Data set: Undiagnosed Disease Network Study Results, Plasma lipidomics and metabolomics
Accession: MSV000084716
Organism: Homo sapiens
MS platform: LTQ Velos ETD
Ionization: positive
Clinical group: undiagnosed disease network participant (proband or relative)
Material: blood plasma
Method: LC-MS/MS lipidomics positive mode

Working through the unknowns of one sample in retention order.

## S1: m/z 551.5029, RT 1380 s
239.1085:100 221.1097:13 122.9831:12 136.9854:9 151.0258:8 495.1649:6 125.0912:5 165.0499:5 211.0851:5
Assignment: The ion is C35H67O4+. A better scan would help confirm this.

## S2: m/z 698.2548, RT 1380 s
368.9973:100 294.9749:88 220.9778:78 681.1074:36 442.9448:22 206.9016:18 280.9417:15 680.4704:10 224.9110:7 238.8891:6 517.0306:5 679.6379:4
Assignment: Reads as siloxane background ion. A better scan would help confirm this. Confidence 0.93.

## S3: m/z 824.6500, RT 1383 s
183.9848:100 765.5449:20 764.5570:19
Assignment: Tentative composition C48H91NO7P+. A better scan would help confirm this. Some main peaks are unassigned, so the spectrum may be mixed.

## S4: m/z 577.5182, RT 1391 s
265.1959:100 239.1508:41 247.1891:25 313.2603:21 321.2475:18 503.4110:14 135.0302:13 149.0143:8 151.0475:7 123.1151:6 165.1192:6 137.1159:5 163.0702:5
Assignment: The ion is C37H69O4+. A better scan would help confirm this.

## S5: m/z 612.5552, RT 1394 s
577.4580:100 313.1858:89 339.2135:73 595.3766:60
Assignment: The ion is C37H74NO5+. A better scan would help confirm this. Some main peaks are unassigned, so the spectrum may be mixed.

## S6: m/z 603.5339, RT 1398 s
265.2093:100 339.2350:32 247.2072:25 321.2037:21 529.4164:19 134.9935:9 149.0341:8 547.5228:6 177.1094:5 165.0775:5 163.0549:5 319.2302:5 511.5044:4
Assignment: Tentative composition C39H71O4+. Some main peaks are unassigned, so the spectrum may be mixed.

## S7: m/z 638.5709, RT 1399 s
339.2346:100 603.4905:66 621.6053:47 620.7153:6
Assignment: The ion is C39H76NO5+. A better scan would help confirm this. Some main peaks are unassigned, so the spectrum may be mixed.

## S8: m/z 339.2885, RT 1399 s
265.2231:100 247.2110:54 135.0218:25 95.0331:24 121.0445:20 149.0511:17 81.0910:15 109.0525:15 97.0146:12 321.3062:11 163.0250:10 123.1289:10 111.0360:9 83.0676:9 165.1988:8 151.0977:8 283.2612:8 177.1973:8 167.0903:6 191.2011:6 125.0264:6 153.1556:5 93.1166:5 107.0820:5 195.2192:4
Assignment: Tentative composition C21H39O3+. A better scan would help confirm this. Some main peaks are unassigned, so the spectrum may be mixed.

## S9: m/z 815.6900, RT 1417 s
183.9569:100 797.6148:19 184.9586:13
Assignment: Tentative composition C47H94N2O6P+. What was isolated is the M+2 isotope of that ion.

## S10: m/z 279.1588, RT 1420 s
149.0234:100[C8H5O3+ (loss of C8H18O)]
Assignment: Likely formula C16H22O4 ([M+H]+, ion C16H23O4+). Confidence 0.85.
Possible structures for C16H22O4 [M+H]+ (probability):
  Dibutyl phthalate, CCCCOC(=O)c1ccccc1C(=O)OCCCC (0.27)
  Diisobutyl phthalate, CC(C)COC(=O)c1ccccc1C(=O)OCC(C)C (0.07)
  Octyl hydrogen phthalate, CCCCCCCCOC(=O)c1ccccc1C(=O)O (0.06)
  MEHP, CCCCC(CC)COC(=O)c1ccccc1C(=O)O (0.05)
  not listed (0.55)

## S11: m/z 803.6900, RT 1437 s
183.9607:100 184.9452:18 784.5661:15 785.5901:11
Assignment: Tentative composition C46H94N2O6P+. What was isolated is the M+2 isotope of that ion.

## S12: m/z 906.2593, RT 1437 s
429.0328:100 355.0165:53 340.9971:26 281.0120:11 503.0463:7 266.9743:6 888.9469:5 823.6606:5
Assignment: Reads as siloxane background ion. A better scan would help confirm this. Confidence 0.93.

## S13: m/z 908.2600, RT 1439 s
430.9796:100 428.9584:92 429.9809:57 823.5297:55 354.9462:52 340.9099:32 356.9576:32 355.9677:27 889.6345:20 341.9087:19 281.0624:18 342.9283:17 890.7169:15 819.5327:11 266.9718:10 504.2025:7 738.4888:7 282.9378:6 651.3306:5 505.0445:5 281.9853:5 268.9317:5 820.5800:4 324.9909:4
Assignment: Reads as siloxane background ion. A better scan would help confirm this. Confidence 0.93.

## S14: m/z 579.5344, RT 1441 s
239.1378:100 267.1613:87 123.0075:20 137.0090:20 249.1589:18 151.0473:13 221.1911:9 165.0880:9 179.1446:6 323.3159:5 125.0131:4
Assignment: The ion is C37H71O4+. A better scan would help confirm this.

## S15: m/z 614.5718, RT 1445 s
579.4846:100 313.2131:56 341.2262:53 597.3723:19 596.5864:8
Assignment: Tentative composition C37H76NO5+. Some main peaks are unassigned, so the spectrum may be mixed.

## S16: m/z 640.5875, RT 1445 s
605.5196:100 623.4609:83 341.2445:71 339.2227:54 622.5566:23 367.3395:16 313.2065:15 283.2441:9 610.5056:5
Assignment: Tentative composition C39H78NO5+.

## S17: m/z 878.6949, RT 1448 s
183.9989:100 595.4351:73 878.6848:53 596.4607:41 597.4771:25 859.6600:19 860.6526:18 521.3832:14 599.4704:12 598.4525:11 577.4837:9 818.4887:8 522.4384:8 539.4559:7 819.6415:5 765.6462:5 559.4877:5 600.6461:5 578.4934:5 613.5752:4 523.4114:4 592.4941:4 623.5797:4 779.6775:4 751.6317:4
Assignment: Tentative composition C52H97NO7P+. A better scan would help confirm this.

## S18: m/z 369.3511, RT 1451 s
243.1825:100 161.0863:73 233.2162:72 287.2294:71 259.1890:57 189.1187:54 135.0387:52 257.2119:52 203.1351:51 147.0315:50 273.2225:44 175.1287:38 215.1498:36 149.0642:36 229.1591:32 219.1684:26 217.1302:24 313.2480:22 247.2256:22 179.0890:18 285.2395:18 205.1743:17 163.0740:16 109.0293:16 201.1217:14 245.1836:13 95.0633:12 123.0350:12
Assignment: The ion is C27H45+. A better scan would help confirm this. Some main peaks are unassigned, so the spectrum may be mixed.

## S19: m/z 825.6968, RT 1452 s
825.6974:100[precursor] 569.4570:41[C37H61O4+] 259.2059:38[C18H27O+] 597.4885:38[C39H65O4+] 549.4883:20[C35H65O4+] 642.6111:19[C47H78+•] 513.4315:12[C34H57O3+] 766.6044:12 95.0854:12[C7H11+] 241.1955:12[C18H25+] 495.4200:11[C34H55O2+] 541.4647:11 523.4521:11[C36H59O2+] 313.2742:11[C19H37O3+] 147.1171:11[C11H15+] 285.2423:10[C17H33O3+] 161.1327:10[C12H17+] 315.2320:10[C21H31O2+] 109.1012:8[C8H13+] 184.0737:8[C9H12O4+•] 807.6868:8[C53H91O5+ (loss of H2O)] 135.1170:7[C10H15+] 133.1013:7[C10H13+] 121.1013:6[C9H13+] 571.4734:6[C37H63O4+] 123.1169:6[C9H15+] 397.2270:6 159.1170:6[C12H15+]
Assignment: Likely formula C53H92O6 ([M+H]+, ion C53H93O6+). Confidence 0.84.
